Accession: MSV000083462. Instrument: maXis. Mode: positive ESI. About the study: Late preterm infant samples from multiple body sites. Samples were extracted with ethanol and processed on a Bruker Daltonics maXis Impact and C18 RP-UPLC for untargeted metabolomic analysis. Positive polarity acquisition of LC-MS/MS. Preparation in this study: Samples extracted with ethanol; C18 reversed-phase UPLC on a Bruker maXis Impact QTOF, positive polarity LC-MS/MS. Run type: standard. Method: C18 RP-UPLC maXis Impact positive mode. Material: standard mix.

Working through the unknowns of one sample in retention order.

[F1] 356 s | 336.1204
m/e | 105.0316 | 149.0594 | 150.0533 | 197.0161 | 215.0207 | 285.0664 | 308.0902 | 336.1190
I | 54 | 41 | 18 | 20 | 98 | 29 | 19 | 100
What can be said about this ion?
Best ion formula, uncertain: C18H19NNaO4+.
Peaks:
- 105.0316 C5H6NaO+
- 150.0533 C6H9NNaO2+
- 308.0902 C16H15NNaO4+
- 336.1190 C18H19NNaO4+ precursor
Ranked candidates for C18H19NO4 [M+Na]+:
- Coumarin 314, CCOC(=O)c1cc2cc3c4c(c2oc1=O)CCCN4CCC3: 20%
- none of these: 80%

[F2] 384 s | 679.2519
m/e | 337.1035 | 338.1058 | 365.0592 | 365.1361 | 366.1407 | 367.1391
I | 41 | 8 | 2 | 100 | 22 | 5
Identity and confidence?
Likely formula C19H20O5 ([2M+Na]+, ion C38H40NaO10+). This ion alone may not settle the call.

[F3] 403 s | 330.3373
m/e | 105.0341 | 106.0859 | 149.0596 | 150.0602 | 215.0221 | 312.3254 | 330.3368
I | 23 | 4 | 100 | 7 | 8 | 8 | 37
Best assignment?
The ion is C20H44NO2+.

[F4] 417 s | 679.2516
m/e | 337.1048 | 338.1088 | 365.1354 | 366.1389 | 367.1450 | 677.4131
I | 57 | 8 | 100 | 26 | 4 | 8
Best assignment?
Ranked ion formulas (unconfirmed): C40H39O10+ 0.12. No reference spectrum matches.

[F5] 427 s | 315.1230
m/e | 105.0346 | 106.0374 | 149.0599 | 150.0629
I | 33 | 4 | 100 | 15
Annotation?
Likely Diethylene glycol dibenzoate, O=C(OCCOCCOC(=O)c1ccccc1)c1ccccc1 or a close isomer (C18H18O5, [M+H]+).
Peaks:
- 105.0346 C7H5O+
- 149.0599 C9H9O2+
Ranked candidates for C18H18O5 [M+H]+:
- Diethylene glycol dibenzoate, O=C(OCCOCCOC(=O)c1ccccc1)c1ccccc1: 42%
- none of these: 58%

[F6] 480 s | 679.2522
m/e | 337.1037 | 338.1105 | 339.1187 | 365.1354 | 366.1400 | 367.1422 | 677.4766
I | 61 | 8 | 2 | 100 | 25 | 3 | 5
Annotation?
Ranked ion formulas (unconfirmed): C40H39O10+ 0.10. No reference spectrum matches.

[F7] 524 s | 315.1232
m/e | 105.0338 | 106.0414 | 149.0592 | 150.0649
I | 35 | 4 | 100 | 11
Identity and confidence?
Likely Diethylene glycol dibenzoate, O=C(OCCOCCOC(=O)c1ccccc1)c1ccccc1 or a close isomer (C18H18O5, [M+H]+).
Peaks:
- 105.0338 C7H5O+
- 149.0592 C9H9O2+
Ranked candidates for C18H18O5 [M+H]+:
- Diethylene glycol dibenzoate, O=C(OCCOCCOC(=O)c1ccccc1)c1ccccc1: 42%
- none of these: 58%

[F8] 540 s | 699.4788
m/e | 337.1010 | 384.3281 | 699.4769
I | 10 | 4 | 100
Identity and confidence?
Best ion formula, uncertain: C38H69NO8P+. What was isolated is the M+1 isotope of that ion.

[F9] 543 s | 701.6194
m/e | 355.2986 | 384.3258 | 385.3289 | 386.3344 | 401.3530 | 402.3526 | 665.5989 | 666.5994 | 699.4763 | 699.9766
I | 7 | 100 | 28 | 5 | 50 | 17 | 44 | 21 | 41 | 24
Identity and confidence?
Best ion formula, uncertain: C44H81N2O4+. Class: Fatty Acyls.
Peaks:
- 384.3258 C26H42NO+
- 401.3530 C26H45N2O+
- 665.5989 C44H77N2O2+
Ranked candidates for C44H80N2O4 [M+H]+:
- CCCCCCC(O)CCCCCCCCCCC(=O)NCc1cccc(CNC(=O)CCCCCCCCCCC(O)CCCCCC)c1: 28%
- CCCCCCC(O)CCCCCCCCCCC(=O)NCc1ccc(CNC(=O)CCCCCCCCCCC(O)CCCCCC)cc1: 17%
- CCCCCCCC(O)CCCCCCCCCC(=O)NCc1cccc(CNC(=O)CCCCCCCCCC(O)CCCCCCC)c1: 3%
- none of these: 52%

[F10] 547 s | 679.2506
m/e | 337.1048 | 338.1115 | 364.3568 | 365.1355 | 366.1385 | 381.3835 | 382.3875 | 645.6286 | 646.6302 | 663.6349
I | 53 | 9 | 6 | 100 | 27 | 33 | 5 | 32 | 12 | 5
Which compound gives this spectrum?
No formula scored well. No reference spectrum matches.

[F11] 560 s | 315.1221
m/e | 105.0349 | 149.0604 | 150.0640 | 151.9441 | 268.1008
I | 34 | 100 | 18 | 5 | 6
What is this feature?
Likely Diethylene glycol dibenzoate, O=C(OCCOCCOC(=O)c1ccccc1)c1ccccc1 (C18H18O5, [M+H]+). A better scan would help confirm this.
Peaks:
- 105.0349 C7H5O+ benzoyl
- 149.0604 C9H9O2+
Ranked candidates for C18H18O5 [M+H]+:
- Diethylene glycol dibenzoate, O=C(OCCOCCOC(=O)c1ccccc1)c1ccccc1: 75%
- none of these: 25%

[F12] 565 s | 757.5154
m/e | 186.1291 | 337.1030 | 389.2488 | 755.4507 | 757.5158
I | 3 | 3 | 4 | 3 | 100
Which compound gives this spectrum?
Best ion formula, uncertain: C43H75NaO7P+. This ion alone may not settle the call.

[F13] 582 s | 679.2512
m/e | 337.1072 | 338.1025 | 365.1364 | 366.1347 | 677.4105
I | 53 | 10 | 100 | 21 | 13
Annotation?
Ranked ion formulas (unconfirmed): C40H39O10+ 0.09. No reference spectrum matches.

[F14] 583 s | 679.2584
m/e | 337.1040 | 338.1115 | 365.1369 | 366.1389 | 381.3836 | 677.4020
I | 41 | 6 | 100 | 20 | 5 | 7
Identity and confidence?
Ranked ion formulas (unconfirmed): C33H43O15+ 0.31; C40H39O10+ 0.14. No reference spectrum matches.

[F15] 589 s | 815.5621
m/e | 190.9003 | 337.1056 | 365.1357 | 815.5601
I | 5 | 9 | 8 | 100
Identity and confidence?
Best ion formula, uncertain: C46H81NaO8P+. This ion alone may not settle the call.

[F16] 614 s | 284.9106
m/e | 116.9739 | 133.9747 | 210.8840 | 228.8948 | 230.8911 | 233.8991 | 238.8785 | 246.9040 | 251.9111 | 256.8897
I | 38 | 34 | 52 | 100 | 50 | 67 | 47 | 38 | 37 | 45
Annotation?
Likely inorganic or metal-containing ion.

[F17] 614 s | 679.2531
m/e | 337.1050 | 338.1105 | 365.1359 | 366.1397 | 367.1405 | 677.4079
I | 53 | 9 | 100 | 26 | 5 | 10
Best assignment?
Ranked ion formulas (unconfirmed): C40H39O10+ 0.12. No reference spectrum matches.

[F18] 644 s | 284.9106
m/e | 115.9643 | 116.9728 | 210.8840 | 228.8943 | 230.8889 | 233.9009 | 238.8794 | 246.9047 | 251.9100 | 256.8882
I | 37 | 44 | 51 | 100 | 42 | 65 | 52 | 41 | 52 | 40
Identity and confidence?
Likely inorganic or metal-containing ion.

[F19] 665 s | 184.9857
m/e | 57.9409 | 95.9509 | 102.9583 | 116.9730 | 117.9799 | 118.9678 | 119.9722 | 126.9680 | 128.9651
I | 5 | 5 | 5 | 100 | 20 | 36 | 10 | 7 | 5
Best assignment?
Likely inorganic or metal-containing ion.

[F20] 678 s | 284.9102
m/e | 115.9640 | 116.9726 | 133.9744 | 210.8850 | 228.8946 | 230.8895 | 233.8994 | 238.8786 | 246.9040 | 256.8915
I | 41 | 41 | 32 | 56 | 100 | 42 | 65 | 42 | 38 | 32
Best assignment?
Likely inorganic or metal-containing ion.

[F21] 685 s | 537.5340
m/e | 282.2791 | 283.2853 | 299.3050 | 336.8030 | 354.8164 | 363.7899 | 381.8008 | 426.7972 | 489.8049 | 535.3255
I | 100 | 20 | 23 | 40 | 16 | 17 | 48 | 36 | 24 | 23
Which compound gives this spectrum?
[M+H]+ of C34H68N2O2; a weak lead is N-[2-(hexadecanoylamino)ethyl]hexadecanamide, CCCCCCCCCCCCCCCC(=O)NCCNC(=O)CCCCCCCCCCCCCCC or something close to it. Much of the strong signal is not assigned to this ion.

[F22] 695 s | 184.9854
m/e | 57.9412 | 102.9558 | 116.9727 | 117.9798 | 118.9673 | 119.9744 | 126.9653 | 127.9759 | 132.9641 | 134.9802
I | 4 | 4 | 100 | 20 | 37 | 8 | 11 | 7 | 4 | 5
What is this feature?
Likely inorganic or metal-containing ion.

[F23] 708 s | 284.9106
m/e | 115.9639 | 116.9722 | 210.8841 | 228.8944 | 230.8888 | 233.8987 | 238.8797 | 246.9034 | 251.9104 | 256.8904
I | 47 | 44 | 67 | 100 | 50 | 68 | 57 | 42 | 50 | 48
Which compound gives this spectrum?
Likely inorganic or metal-containing ion.

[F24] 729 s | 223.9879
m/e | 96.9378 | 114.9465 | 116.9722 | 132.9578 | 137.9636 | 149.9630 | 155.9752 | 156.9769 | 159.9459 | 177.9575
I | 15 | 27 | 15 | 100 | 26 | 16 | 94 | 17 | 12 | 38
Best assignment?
Likely inorganic or metal-containing ion.

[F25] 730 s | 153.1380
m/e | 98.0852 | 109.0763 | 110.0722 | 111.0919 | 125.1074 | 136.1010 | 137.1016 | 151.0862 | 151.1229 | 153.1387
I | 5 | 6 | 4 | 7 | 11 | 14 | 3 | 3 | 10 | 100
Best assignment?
The ion is C9H17N2+.

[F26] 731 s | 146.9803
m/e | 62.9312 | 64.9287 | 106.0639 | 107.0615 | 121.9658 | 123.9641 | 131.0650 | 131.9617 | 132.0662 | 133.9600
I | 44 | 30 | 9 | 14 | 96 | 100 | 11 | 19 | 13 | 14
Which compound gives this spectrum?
Likely inorganic or metal-containing ion.

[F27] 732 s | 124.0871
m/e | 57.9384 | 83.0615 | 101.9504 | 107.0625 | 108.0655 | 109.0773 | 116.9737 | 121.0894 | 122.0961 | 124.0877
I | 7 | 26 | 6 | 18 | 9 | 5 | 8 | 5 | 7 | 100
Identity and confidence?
The ion is C6H10N3+. A better scan would help confirm this.

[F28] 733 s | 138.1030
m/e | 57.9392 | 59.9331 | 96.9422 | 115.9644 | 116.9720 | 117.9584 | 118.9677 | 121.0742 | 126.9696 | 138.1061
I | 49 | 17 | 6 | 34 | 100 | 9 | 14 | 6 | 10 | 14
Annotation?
Likely inorganic or metal-containing ion.

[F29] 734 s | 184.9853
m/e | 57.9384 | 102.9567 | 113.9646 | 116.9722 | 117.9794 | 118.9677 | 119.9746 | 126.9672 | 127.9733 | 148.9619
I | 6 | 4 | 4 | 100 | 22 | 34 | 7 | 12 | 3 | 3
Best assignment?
Likely inorganic or metal-containing ion.

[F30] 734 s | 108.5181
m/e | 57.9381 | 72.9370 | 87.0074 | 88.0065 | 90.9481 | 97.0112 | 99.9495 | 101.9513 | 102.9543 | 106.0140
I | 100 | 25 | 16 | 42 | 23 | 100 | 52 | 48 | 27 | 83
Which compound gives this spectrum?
Likely inorganic or metal-containing ion. A better scan would help confirm this.
